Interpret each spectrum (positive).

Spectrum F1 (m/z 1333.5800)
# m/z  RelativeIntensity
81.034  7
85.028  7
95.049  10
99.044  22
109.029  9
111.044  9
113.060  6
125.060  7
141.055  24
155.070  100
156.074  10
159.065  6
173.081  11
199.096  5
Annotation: Fragments with one fitting formula: 155.070 C8H11O3+, 141.055 C7H9O3+, 111.044 C6H7O2+, 109.029 C6H5O2+, 99.044 C5H7O2+, 95.049 C6H7O+, 85.028 C4H5O2+, 81.034 C5H5O+. Retention 297 s.

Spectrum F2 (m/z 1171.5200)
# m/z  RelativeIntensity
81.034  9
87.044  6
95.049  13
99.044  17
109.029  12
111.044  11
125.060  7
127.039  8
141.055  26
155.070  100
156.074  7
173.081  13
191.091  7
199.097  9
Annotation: Fragments with one fitting formula: 155.070 C8H11O3+, 141.055 C7H9O3+, 127.039 C6H7O3+, 111.044 C6H7O2+, 109.029 C6H5O2+, 99.044 C5H7O2+, 95.049 C6H7O+, 81.034 C5H5O+. Retention 298 s.

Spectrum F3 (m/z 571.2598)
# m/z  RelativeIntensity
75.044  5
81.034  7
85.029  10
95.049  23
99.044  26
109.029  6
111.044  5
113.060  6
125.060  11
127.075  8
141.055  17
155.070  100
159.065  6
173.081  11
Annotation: Best ion formula, uncertain: C24H43O15+. (p = 0.82). Retention 298 s.

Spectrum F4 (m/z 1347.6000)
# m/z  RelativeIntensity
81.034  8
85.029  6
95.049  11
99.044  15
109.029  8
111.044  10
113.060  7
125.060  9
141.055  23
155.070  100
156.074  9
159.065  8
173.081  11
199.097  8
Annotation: Fragments with one fitting formula: 155.070 C8H11O3+, 141.055 C7H9O3+, 125.060 C7H9O2+, 111.044 C6H7O2+, 109.029 C6H5O2+, 99.044 C5H7O2+, 95.049 C6H7O+, 81.034 C5H5O+. Retention 298 s.

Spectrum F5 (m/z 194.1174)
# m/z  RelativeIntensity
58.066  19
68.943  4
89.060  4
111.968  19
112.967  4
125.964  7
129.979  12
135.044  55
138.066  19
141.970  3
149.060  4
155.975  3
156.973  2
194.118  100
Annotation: Mass differences fit C3H9N to 135.044. Best ion formula, uncertain: C11H16NO2+. This spectrum alone may not be enough to confirm it. (p = 0.84). Retention 299 s.
Structure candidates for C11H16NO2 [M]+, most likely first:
(4-carboxyphenyl)methyl-trimethylazanium, C[N+](C)(C)Cc1ccc(C(=O)O)cc1, p=0.41
(3-carboxyphenyl)methyl-trimethylazanium, C[N+](C)(C)Cc1cccc(C(=O)O)c1, p=0.04
something else, p=0.55

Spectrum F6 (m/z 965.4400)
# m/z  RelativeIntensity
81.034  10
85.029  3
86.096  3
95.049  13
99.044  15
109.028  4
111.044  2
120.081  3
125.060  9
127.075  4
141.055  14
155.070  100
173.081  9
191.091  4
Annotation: Fragments with one fitting formula: 155.070 C8H11O3+, 141.055 C7H9O3+, 125.060 C7H9O2+, 99.044 C5H7O2+, 95.049 C6H7O+, 81.034 C5H5O+. Retention 299 s.

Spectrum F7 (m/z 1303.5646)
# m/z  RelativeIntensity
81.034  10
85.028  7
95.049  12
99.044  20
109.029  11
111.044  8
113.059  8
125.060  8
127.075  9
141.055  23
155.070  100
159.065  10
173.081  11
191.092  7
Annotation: Fragments with one fitting formula: 155.070 C8H11O3+, 141.055 C7H9O3+, 127.075 C7H11O2+, 125.060 C7H9O2+, 109.029 C6H5O2+, 99.044 C5H7O2+, 95.049 C6H7O+, 81.034 C5H5O+. Retention 300 s.

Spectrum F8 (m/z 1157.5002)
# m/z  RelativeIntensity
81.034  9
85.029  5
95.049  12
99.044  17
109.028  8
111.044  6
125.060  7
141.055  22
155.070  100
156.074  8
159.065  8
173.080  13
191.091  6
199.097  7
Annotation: Fragments with one fitting formula: 155.070 C8H11O3+, 141.055 C7H9O3+, 125.060 C7H9O2+, 111.044 C6H7O2+, 109.028 C6H5O2+, 99.044 C5H7O2+, 95.049 C6H7O+, 81.034 C5H5O+. Retention 300 s.

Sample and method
Organism: Homo sapiens
MS platform: Q Exactive
Preparation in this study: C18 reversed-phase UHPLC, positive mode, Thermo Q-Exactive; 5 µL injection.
Run details: method: C18 reversed-phase, positive mode, Q Exactive; time: 12:00
Project: SEED - - part 1 Jan 2018
